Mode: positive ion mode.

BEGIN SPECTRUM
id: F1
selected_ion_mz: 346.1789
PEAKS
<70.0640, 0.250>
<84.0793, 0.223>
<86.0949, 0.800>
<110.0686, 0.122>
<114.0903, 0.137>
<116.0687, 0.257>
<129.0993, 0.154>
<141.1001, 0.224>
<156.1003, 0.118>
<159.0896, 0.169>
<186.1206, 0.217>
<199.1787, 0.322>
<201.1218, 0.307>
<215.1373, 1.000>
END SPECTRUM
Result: By mass alone: 116.0687 C5H10NO2+, 86.0949 C5H12N+, 84.0793 C5H10N+, 70.0640 C4H8N+. Often a marker: 86.0949 (leucine or isoleucine immonium), 84.0793 (lysine or pipecolate immonium), 70.0640 (proline immonium); isomers are possible. Ranked ion formulas (unconfirmed): C15H28N3O4S+, score 0.17. RT 131 s.

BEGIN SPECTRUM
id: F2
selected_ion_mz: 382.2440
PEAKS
<84.0791, 0.121> C5H10N+
<86.0943, 0.282> C5H12N+
<110.0692, 1.000> C5H8N3+
<129.1004, 0.180> C6H13N2O+
<136.0731, 0.259>
<165.0527, 0.110> C9H9O3+
<173.1266, 0.719> C8H17N2O2+
<174.1304, 0.074>
<178.1323, 0.371> C10H16N3+
<223.1539, 0.504> C11H19N4O+
<251.1494, 0.173>
<275.1737, 0.078> C16H23N2O2+
<321.1794, 0.180> C17H25N2O4+ loss of CH7N3
<339.1899, 0.240>
END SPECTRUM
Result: Likely formula C18H31N5O4 ([M+H]+, ion C18H32N5O4+). Class: Polypeptides. RT 133 s.
Chance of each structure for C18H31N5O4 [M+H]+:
  CCC(C)C(NC(=O)C(NC(=O)C(N)Cc1cnc[nH]1)C(C)CC)C(=O)O, p=0.07
  CCC(C)C(NC(=O)C(N)Cc1cnc[nH]1)C(=O)NC(CC(C)C)C(=O)O, p=0.03
  not listed, p=0.90

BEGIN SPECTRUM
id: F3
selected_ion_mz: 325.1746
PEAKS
<82.0629, 0.034>
<84.0802, 0.061> C5H10N+
<86.0947, 0.068> C5H12N+
<101.0577, 0.062> C5H9O2+
<107.0584, 0.080> C6H7N2+
<120.0782, 0.043>
<129.1016, 0.056> C6H13N2O+
<189.1003, 0.155> C11H13N2O+
<207.1109, 1.000> C11H15N2O2+
<208.1140, 0.146>
<220.1174, 0.089> C9H18NO5+
<225.1213, 0.084> C11H17N2O3+
<280.1630, 0.045>
<325.1742, 0.727> C16H25N2O5+ precursor
END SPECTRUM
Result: Likely formula C16H24N2O5 ([M+H]+, ion C16H25N2O5+). A better scan would help confirm this. RT 121 s.

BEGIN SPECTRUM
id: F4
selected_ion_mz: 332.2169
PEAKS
<74.0590, 0.114> C3H8NO+
<86.0944, 0.375> C5H12N+
<101.0688, 0.115> C4H9N2O+
<110.0687, 0.095>
<116.0679, 0.136>
<120.0780, 0.089>
<129.0988, 0.099>
<142.1210, 0.249> C8H16NO+
<143.1142, 0.108>
<149.0562, 0.124>
<170.0569, 0.111> C11H8NO+
<187.1419, 1.000> C9H19N2O2+
<188.0667, 0.122>
<188.1444, 0.108>
END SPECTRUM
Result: Likely formula C15H29N3O5 ([M+H]+, ion C15H30N3O5+). RT 116 s.
Chance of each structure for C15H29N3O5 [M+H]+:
  Thr-Ile-Val, CCC(C)C(NC(=O)C(N)C(C)O)C(=O)NC(C(=O)O)C(C)C, p=0.10
  Thr-Leu-Val, CC(C)CC(NC(=O)C(N)C(C)O)C(=O)NC(C(=O)O)C(C)C, p=0.05
  not listed, p=0.85

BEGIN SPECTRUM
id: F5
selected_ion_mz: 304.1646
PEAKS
<72.0797, 0.054> C4H10N+
<84.0785, 0.050> C5H10N+
<86.0950, 0.116> C5H12N+
<120.0791, 0.053>
<129.0995, 0.058> C6H13N2O+
<130.0627, 0.173> C9H8N+
<132.0785, 0.447> C9H10N+
<142.0623, 0.147> C10H8N+
<143.1157, 0.056> C7H15N2O+
<144.0784, 0.354> C10H10N+
<159.0891, 1.000> C10H11N2+
<160.0919, 0.095>
<170.0581, 0.211> C11H8NO+
<188.0678, 0.079> C11H10NO2+
END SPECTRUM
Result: [M+H]+ of C16H21N3O3; probably tryptophylvaline, CC(C)C(NC(=O)C(N)Cc1c[nH]c2ccccc12)C(=O)O or a near isomer. Class: Carboxylic acids and derivatives. RT 147 s.
Chance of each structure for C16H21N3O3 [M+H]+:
  tryptophylvaline, CC(C)C(NC(=O)C(N)Cc1c[nH]c2ccccc12)C(=O)O, p=0.71
  not listed, p=0.29

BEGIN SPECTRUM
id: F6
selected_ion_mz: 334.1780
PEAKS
<70.0639, 0.188> C4H8N+
<84.0795, 0.390> C5H10N+
<86.0945, 1.000> C5H12N+
<110.0685, 0.536>
<120.0780, 0.949>
<128.1043, 0.173> C7H14NO+
<129.1002, 0.511> C6H13N2O+
<133.0301, 0.143> C5H9O2S+
<136.0738, 0.213> C8H10NO+
<150.0567, 0.139> C5H12NO2S+
<157.1312, 0.493> C8H17N2O+
<173.1265, 0.637> C8H17N2O2+
<187.1429, 0.191> C9H19N2O2+
<188.0675, 0.181>
END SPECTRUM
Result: Likely formula C14H27N3O4S ([M+H]+, ion C14H28N3O4S+). A better scan would help confirm this. RT 143 s.

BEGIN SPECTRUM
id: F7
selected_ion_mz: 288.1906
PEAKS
<70.0641, 0.146> C4H8N+
<72.0798, 0.189> C4H10N+
<84.0791, 0.322> C5H10N+
<86.0951, 0.294> C5H12N+
<110.0702, 0.178> C5H8N3+
<120.0789, 0.356>
<129.1000, 1.000> C6H13N2O+
<130.0832, 0.129>
<136.0731, 0.110> C8H10NO+
<143.1167, 0.161> C7H15N2O+
<146.0944, 0.120> C10H12N+
<159.0897, 0.102> C10H11N2+
<215.0985, 0.143>
<286.1006, 0.195>
END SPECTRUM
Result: Best ion formula, uncertain: C13H26N3O4+. RT 152 s.
Chance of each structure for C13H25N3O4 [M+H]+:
  Gly-Val-Ile, CCC(C)C(NC(=O)C(NC(=O)CN)C(C)C)C(=O)O, p=0.19
  Gly-Val-Leu, CC(C)CC(NC(=O)C(NC(=O)CN)C(C)C)C(=O)O, p=0.10
  Val-Gly-Ile, CCC(C)C(NC(=O)CNC(=O)C(N)C(C)C)C(=O)O, p=0.06
  Gly-Ile-Val, CCC(C)C(NC(=O)CN)C(=O)NC(C(=O)O)C(C)C, p=0.04
  not listed, p=0.61

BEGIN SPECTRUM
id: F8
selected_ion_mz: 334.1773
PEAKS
<70.0638, 0.472> C4H8N+
<72.0792, 0.198> C4H10N+
<84.0789, 0.478> C5H10N+
<86.0952, 0.997> C5H12N+
<110.0688, 0.518> C5H8N3+
<120.0783, 0.906>
<129.1003, 0.660> C6H13N2O+
<136.0733, 0.505> C8H10NO+
<144.0412, 0.258>
<156.0750, 0.239> C6H10N3O2+
<157.1327, 0.274> C8H17N2O+
<173.1269, 1.000> C8H17N2O2+
<187.1414, 0.311> C9H19N2O2+
<263.1377, 0.249> C11H23N2O3S+ loss of C3H5NO
END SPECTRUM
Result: Likely formula C14H27N3O4S ([M+H]+, ion C14H28N3O4S+). A better scan would help confirm this. RT 145 s.

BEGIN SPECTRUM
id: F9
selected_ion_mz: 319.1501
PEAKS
<84.0786, 0.133> C5H10N+
<86.0938, 0.138>
<110.0685, 0.118>
<129.1008, 0.119> C6H13N2O+
<140.0799, 0.085> C6H10N3O+
<188.0660, 0.084>
<231.0740, 0.303> C12H11N2O3+ loss of C2H8N4
<233.1400, 0.114>
<259.1168, 0.321> C13H15N4O2+ loss of CH4N2O
<277.1280, 1.000> C13H17N4O3+ loss of CH2N2
<278.1308, 0.185>
<284.1143, 0.214>
<302.1220, 0.372> C14H16N5O3+ loss of NH3
<319.1465, 0.106> C14H19N6O3+ precursor
END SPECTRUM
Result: Best ion formula, uncertain: C14H19N6O3+. A better scan would help confirm this. RT 113 s.

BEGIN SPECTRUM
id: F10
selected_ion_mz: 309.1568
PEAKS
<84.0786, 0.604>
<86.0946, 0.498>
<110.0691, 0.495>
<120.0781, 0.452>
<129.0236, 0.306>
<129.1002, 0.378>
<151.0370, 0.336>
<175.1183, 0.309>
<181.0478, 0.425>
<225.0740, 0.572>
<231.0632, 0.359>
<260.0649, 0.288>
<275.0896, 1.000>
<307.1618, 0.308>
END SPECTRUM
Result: By mass alone: 86.0946 C5H12N+, 84.0786 C5H10N+. Often a marker: 86.0946 (leucine or isoleucine immonium), 84.0786 (lysine or pipecolate immonium); isomers are possible. RT 141 s.

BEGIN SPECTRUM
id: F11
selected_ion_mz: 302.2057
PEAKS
<72.0791, 0.420> C4H10N+
<84.0786, 0.477> C5H10N+
<86.0947, 0.899> C5H12N+
<110.0676, 0.237>
<120.0778, 0.277>
<129.1010, 0.609> C6H13N2O+
<130.0634, 0.310> C9H8N+
<132.0781, 0.641> C9H10N+
<143.1158, 0.575> C7H15N2O+
<144.0788, 0.296> C10H10N+
<157.1314, 0.320> C8H17N2O+
<159.0897, 1.000> C10H11N2+
<170.0569, 0.295>
<300.1223, 0.296>
END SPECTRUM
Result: Likely formula C14H27N3O4 ([M+H]+, ion C14H28N3O4+). RT 150 s.

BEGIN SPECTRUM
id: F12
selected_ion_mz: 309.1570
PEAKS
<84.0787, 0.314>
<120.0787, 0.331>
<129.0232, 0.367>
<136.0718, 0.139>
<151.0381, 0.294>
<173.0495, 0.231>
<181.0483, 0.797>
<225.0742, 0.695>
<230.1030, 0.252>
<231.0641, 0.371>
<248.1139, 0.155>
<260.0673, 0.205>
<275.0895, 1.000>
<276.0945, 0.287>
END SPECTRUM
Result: By mass alone: 84.0787 C5H10N+. Often a marker: 84.0787 (lysine or pipecolate immonium); isomers are possible. RT 109 s.

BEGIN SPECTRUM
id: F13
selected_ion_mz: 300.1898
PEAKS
<70.0658, 0.378> C4H8N+
<84.0794, 0.677> C5H10N+
<86.0949, 1.000> C5H12N+
<110.0676, 0.286>
<116.0684, 0.817> C5H10NO2+
<120.0782, 0.246>
<129.0999, 0.403> C6H13N2O+
<153.1003, 0.344> C8H13N2O+
<154.0949, 0.343> C7H12N3O+
<157.1302, 0.730>
<164.0787, 0.393>
<171.1103, 0.285> C8H15N2O2+
<172.1115, 0.238> C12H14N+
<281.1568, 0.448>
END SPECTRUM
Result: Best ion formula, uncertain: C14H26N3O4+. A better scan would help confirm this. RT 114 s.
Chance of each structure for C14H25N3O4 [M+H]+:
  Leu-Ala-Pro, CC(C)CC(N)C(=O)NC(C)C(=O)N1CCCC1C(=O)O, p=0.14
  Ala-Ile-Pro, CCC(C)C(NC(=O)C(C)N)C(=O)N1CCCC1C(=O)O, p=0.09
  Ile-Ala-Pro, CCC(C)C(N)C(=O)NC(C)C(=O)N1CCCC1C(=O)O, p=0.07
  Ala-Leu-Pro, CC(C)CC(NC(=O)C(C)N)C(=O)N1CCCC1C(=O)O, p=0.06
  not listed, p=0.64

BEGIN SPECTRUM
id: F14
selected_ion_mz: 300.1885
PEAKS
<84.0795, 0.590> C5H10N+
<86.0954, 1.000> C5H12N+
<87.0429, 0.515> C4H7O2+
<110.0697, 0.493> C5H8N3+
<110.0927, 0.539>
<116.0684, 0.754> C5H10NO2+
<120.0774, 0.430>
<136.0799, 0.511>
<154.0950, 0.557> C7H12N3O+
<157.1302, 0.620>
<164.0791, 0.665> C8H10N3O+
<171.1119, 0.475> C8H15N2O2+
<182.0906, 0.465> C8H12N3O2+
<281.1600, 0.596>
END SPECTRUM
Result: Best ion formula, uncertain: C14H26N3O4+. A better scan would help confirm this. RT 117 s.
Chance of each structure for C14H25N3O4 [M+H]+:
  Leu-Ala-Pro, CC(C)CC(N)C(=O)NC(C)C(=O)N1CCCC1C(=O)O, p=0.14
  Ala-Ile-Pro, CCC(C)C(NC(=O)C(C)N)C(=O)N1CCCC1C(=O)O, p=0.09
  Ile-Ala-Pro, CCC(C)C(N)C(=O)NC(C)C(=O)N1CCCC1C(=O)O, p=0.07
  Ala-Leu-Pro, CC(C)CC(NC(=O)C(C)N)C(=O)N1CCCC1C(=O)O, p=0.06
  not listed, p=0.64

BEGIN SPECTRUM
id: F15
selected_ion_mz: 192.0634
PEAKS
<91.0522, 0.021>
<104.0480, 0.029>
<117.0551, 0.010>
<118.0630, 0.048> C8H8N+ loss of C2H2O3
<128.0472, 0.610> C9H6N+ loss of CH2O2 + H2O
<129.0494, 0.052>
<132.0420, 0.220> C8H6NO+ from *C1C(O)=Nc2ccccc21
<133.0451, 0.011>
<146.0577, 1.000> C9H8NO+ loss of CH2O2
<147.0605, 0.085>
END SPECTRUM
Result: Likely (2-oxo-2,3-dihydro-1H-indol-3-yl)acetic acid, O=C(O)CC1C(O)=Nc2ccccc21 (C10H9NO3, [M+H]+). Class: Indoles and derivatives. RT 147 s.
Chance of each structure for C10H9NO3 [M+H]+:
  (2-oxo-2,3-dihydro-1H-indol-3-yl)acetic acid, O=C(O)CC1C(O)=Nc2ccccc21, p=0.88
  not listed, p=0.12

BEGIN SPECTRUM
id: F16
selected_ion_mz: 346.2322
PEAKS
<72.0788, 0.107> C4H10N+
<84.0802, 0.066> C5H10N+
<86.0948, 1.000> C5H12N+
<87.0995, 0.085>
<116.0689, 0.135> C5H10NO2+
<129.1004, 0.127> C6H13N2O+
<132.0812, 0.069>
<136.0717, 0.090>
<150.0550, 0.113>
<171.1476, 0.128> C9H19N2O+
<199.1775, 0.157> C11H23N2O+
<201.1202, 0.123> C9H17N2O3+
<215.1317, 0.079>
<229.1233, 0.065>
END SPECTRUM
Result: Likely formula C16H31N3O5 ([M+H]+, ion C16H32N3O5+). A better scan would help confirm this. RT 109 s.

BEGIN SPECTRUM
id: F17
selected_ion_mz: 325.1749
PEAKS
<82.0642, 0.039>
<84.0787, 0.050> C5H10N+
<101.0582, 0.039>
<107.0573, 0.084>
<110.0681, 0.048>
<129.0993, 0.053>
<136.0734, 0.046> C8H10NO+
<189.1008, 0.120> C11H13N2O+
<207.1107, 1.000> C11H15N2O2+
<208.1140, 0.101>
<220.1174, 0.076> C9H18NO5+
<225.1212, 0.069> C11H17N2O3+
<280.1656, 0.055>
<325.1746, 0.712> C16H25N2O5+ precursor
END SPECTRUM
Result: Likely formula C16H24N2O5 ([M+H]+, ion C16H25N2O5+). A better scan would help confirm this. RT 120 s.

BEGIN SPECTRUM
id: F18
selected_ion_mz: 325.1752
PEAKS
<70.0639, 0.182> C4H8N+
<84.0790, 0.160> C5H10N+
<86.0944, 0.156> C5H12N+
<110.0682, 0.121>
<120.0783, 0.198>
<126.0534, 0.107> C6H8NO2+
<129.0996, 0.264> C6H13N2O+
<136.0730, 0.159> C8H10NO+
<181.0976, 0.119>
<207.1106, 0.195> C11H15N2O2+
<215.1368, 0.464> C10H19N2O3+
<225.1207, 0.315> C11H17N2O3+
<307.1667, 0.091>
<325.1755, 1.000> C16H25N2O5+ precursor
END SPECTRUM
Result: Best ion formula, uncertain: C16H25N2O5+. A better scan would help confirm this. RT 155 s.

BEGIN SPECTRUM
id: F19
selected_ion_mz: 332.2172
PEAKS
<72.0794, 0.119> C4H10N+
<74.0589, 0.075> C3H8NO+
<84.0791, 0.089> C5H10N+
<86.0948, 0.214> C5H12N+
<101.0685, 0.111>
<120.0789, 0.128>
<128.1047, 0.158> C7H14NO+
<129.1004, 0.154> C6H13N2O+
<155.1152, 0.068> C8H15N2O+
<173.1267, 1.000> C8H17N2O2+
<174.1301, 0.087>
<187.1427, 0.220> C9H19N2O2+
<188.0679, 0.095>
<201.1214, 0.069> C9H17N2O3+
END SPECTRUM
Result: Likely formula C15H29N3O5 ([M+H]+, ion C15H30N3O5+). RT 127 s.
Chance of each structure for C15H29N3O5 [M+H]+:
  Thr-Val-Ile, CCC(C)C(NC(=O)C(NC(=O)C(N)C(C)O)C(C)C)C(=O)O, p=0.19
  Thr-Val-Leu, CC(C)CC(NC(=O)C(NC(=O)C(N)C(C)O)C(C)C)C(=O)O, p=0.17
  not listed, p=0.64

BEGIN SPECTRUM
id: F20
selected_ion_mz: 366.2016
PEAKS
<70.0633, 0.167> C4H8N+
<84.0788, 0.301> C5H10N+
<86.0948, 1.000> C5H12N+
<110.0687, 0.268> C5H8N3+
<120.0786, 0.597>
<123.0413, 0.144>
<129.1001, 0.529> C6H13N2O+
<136.0740, 0.591> C8H10NO+
<157.1315, 0.852> C8H17N2O+
<158.1336, 0.125>
<165.0520, 0.341> C9H9O3+
<182.0797, 0.372> C9H12NO3+
<221.1257, 0.123> C12H17N2O2+
<263.1374, 0.250> C14H19N2O3+
END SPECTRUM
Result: Tentatively Ala-Leu-Tyr, CC(C)CC(NC(=O)C(C)N)C(=O)NC(Cc1ccc(O)cc1)C(=O)O or a related isomer (C18H27N3O5, [M+H]+). RT 149 s.
Chance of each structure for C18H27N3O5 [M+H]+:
  Ala-Leu-Tyr, CC(C)CC(NC(=O)C(C)N)C(=O)NC(Cc1ccc(O)cc1)C(=O)O, p=0.06
  Leu-Ala-Tyr, CC(C)CC(N)C(=O)NC(C)C(=O)NC(Cc1ccc(O)cc1)C(=O)O, p=0.06
  Ile-Ala-Tyr, CCC(C)C(N)C(=O)NC(C)C(=O)NC(Cc1ccc(O)cc1)C(=O)O, p=0.05
  Ala-Ile-Tyr, CCC(C)C(NC(=O)C(C)N)C(=O)NC(Cc1ccc(O)cc1)C(=O)O, p=0.04
  not listed, p=0.79

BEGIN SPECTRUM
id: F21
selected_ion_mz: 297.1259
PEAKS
<70.0637, 0.042> C4H8N+
<84.0788, 0.071> C5H10N+
<86.0951, 0.088> C5H12N+
<91.0520, 0.124> C7H7+
<103.0520, 0.119> C8H7+
<110.0690, 0.096>
<119.0466, 0.167> C8H7O+
<120.0786, 1.000>
<121.0801, 0.079>
<129.0999, 0.089> C6H13N2O+
<136.0735, 0.648> C8H10NO+
<137.0771, 0.059>
<195.1123, 0.112> C10H15N2O2+
<295.1658, 0.127>
END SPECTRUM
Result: Tentatively H-Phe-Met-OH, CSCCC(NC(=O)C(N)Cc1ccccc1)C(=O)O or a related isomer (C14H20N2O3S, [M+H]+). Class: Carboxylic acids and derivatives. RT 141 s.
Chance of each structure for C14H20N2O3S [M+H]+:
  H-Phe-Met-OH, CSCCC(NC(=O)C(N)Cc1ccccc1)C(=O)O, p=0.68
  not listed, p=0.32

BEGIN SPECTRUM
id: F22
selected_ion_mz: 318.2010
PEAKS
<72.0794, 0.165> C4H10N+
<84.0790, 0.205> C5H10N+
<86.0945, 0.244> C5H12N+
<110.0687, 0.078>
<114.0893, 0.115> C6H12NO+
<120.0785, 0.063>
<129.1000, 0.059> C6H13N2O+
<136.0747, 0.046> C8H10NO+
<143.1161, 0.090> C7H15N2O+
<159.1106, 1.000> C7H15N2O2+
<160.1137, 0.095>
<173.1268, 0.066> C8H17N2O2+
<195.0887, 0.177>
<277.1280, 0.044>
END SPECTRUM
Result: Likely formula C14H27N3O5 ([M+H]+, ion C14H28N3O5+). A better scan would help confirm this. RT 133 s.
Chance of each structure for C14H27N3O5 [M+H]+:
  Ser-Val-Ile, CCC(C)C(NC(=O)C(NC(=O)C(N)CO)C(C)C)C(=O)O, p=0.06
  Ser-Ile-Val, CCC(C)C(NC(=O)C(N)CO)C(=O)NC(C(=O)O)C(C)C, p=0.06
  Leu-Ser-Val, CC(C)CC(N)C(=O)NC(CO)C(=O)NC(C(=O)O)C(C)C, p=0.05
  Ser-Leu-Val, CC(C)CC(NC(=O)C(N)CO)C(=O)NC(C(=O)O)C(C)C, p=0.04
  Ser-Val-Leu, CC(C)CC(NC(=O)C(NC(=O)C(N)CO)C(C)C)C(=O)O, p=0.04
  not listed, p=0.75

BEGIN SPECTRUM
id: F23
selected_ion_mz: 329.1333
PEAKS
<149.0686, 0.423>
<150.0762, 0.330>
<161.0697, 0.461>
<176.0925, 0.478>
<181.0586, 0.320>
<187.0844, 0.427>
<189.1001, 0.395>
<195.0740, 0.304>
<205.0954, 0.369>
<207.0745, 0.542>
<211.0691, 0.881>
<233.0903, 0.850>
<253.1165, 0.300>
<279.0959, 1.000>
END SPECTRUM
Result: Reads as calcium adduct ion (CaC10H27NO8+). RT 142 s.

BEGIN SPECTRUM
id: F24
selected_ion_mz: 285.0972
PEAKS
<84.0787, 0.134>
<86.0940, 0.132>
<110.0694, 0.135> C5H8N3+
<129.0998, 0.258>
<146.0584, 0.247> C9H8NO+
<156.0670, 0.208>
<159.0891, 0.325> C10H11N2+
<171.0889, 0.187> C11H11N2+
<186.0995, 0.281> C11H12N3+ loss of C3HNO3
<214.0961, 1.000> C12H12N3O+ loss of C2HNO2
<215.0975, 0.114>
<242.0906, 0.145> C13H12N3O2+ loss of HNCO
<260.1014, 0.190>
<285.0973, 0.490> C14H13N4O3+ precursor
END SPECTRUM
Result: Best ion formula, uncertain: C14H13N4O3+. RT 142 s.

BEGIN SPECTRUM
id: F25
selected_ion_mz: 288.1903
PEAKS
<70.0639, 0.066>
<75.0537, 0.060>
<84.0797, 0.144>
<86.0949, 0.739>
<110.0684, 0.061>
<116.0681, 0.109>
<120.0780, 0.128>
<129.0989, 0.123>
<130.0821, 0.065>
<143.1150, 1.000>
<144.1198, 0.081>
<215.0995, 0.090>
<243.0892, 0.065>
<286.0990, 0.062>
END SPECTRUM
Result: Likely formula C13H25N3O4 ([M+H]+, ion C13H26N3O4+). RT 119 s.

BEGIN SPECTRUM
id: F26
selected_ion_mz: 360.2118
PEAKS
<84.0428, 0.301> C4H6NO+
<84.0796, 0.165> C5H10N+
<86.0948, 0.865> C5H12N+
<102.0528, 0.323> C4H8NO2+
<110.0696, 0.129> C5H8N3+
<116.0692, 0.129> C5H10NO2+
<129.0644, 0.145> C5H9N2O2+
<129.0994, 0.219>
<170.1149, 0.123> C9H16NO2+
<182.1268, 0.163> C9H16N3O+
<183.1108, 0.315> C9H15N2O2+
<197.1266, 0.521> C10H17N2O2+
<201.1227, 0.184> C9H17N2O3+
<215.1367, 1.000> C10H19N2O3+
END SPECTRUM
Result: Tentatively Glu-Val-Leu, CC(C)CC(NC(=O)C(NC(=O)C(N)CCC(=O)O)C(C)C)C(=O)O or a related isomer (C16H29N3O6, [M+H]+). RT 142 s.
Chance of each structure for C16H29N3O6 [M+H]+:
  Glu-Val-Leu, CC(C)CC(NC(=O)C(NC(=O)C(N)CCC(=O)O)C(C)C)C(=O)O, p=0.11
  Glu-Leu-Val, CC(C)CC(NC(=O)C(N)CCC(=O)O)C(=O)NC(C(=O)O)C(C)C, p=0.09
  Glu-Val-Ile, CCC(C)C(NC(=O)C(NC(=O)C(N)CCC(=O)O)C(C)C)C(=O)O, p=0.04
  Glu-Ile-Val, CCC(C)C(NC(=O)C(N)CCC(=O)O)C(=O)NC(C(=O)O)C(C)C, p=0.04
  not listed, p=0.72

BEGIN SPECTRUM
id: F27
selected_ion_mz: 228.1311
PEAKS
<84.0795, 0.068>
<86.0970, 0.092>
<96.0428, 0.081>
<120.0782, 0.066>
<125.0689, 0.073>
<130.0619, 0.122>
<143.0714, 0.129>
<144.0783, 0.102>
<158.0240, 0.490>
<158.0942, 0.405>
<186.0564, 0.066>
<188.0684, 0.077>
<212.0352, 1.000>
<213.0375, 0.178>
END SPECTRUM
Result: By mass alone: 84.0795 C5H10N+. RT 118 s.

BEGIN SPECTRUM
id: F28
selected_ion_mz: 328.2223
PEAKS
<72.0793, 0.135> C4H10N+
<86.0949, 1.000> C5H12N+
<110.0684, 0.117>
<116.0684, 0.980> C5H10NO2+
<120.0772, 0.129>
<129.0988, 0.123>
<148.0590, 0.219> C5H10NO4+
<173.1279, 0.125> C8H17N2O2+
<185.1628, 0.471> C10H21N2O+
<187.1423, 0.416> C9H19N2O2+
<208.1134, 0.113>
<215.1379, 0.146> C10H19N2O3+
<220.1176, 0.182>
<326.1761, 0.155>
END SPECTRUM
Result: Tentatively Leu-Val-Pro, CC(C)CC(N)C(=O)NC(C(=O)N1CCCC1C(=O)O)C(C)C or a related isomer (C16H29N3O4, [M+H]+). RT 125 s.
Chance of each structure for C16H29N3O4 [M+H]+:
  Ile-Val-Pro, CCC(C)C(N)C(=O)NC(C(=O)N1CCCC1C(=O)O)C(C)C, p=0.07
  Leu-Val-Pro, CC(C)CC(N)C(=O)NC(C(=O)N1CCCC1C(=O)O)C(C)C, p=0.06
  Val-Ile-Pro, CCC(C)C(NC(=O)C(N)C(C)C)C(=O)N1CCCC1C(=O)O, p=0.04
  not listed, p=0.83

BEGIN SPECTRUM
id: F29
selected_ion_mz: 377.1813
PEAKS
<86.0938, 0.213>
<110.0686, 0.164>
<120.0779, 0.223>
<129.0633, 0.413> C5H9N2O2+
<129.0985, 0.144>
<130.0653, 0.182>
<132.0774, 0.407>
<136.0738, 0.231> C8H10NO+
<144.0777, 0.287>
<159.0888, 1.000> C10H11N2+
<170.0591, 0.126> C11H8NO+
<187.0840, 0.214> C11H11N2O+
<259.1075, 0.262>
<260.1372, 0.407> C14H18N3O2+
END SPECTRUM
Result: Tentatively CC(NC(=O)C(Cc1c[nH]c2ccccc12)NC(=O)C(N)C(C)O)C(=O)O or a related isomer (C18H24N4O5, [M+H]+). RT 114 s.
Chance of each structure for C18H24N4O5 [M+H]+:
  CC(NC(=O)C(Cc1c[nH]c2ccccc12)NC(=O)C(N)C(C)O)C(=O)O, p=0.41
  not listed, p=0.59

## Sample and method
Sample origin: Homo sapiens
MS platform: maXis
Preparation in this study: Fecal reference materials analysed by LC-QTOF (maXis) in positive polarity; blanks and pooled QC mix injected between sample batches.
Material: homogenized human fecal material
Method: positive polarity, maXis Q-TOF
Dataset: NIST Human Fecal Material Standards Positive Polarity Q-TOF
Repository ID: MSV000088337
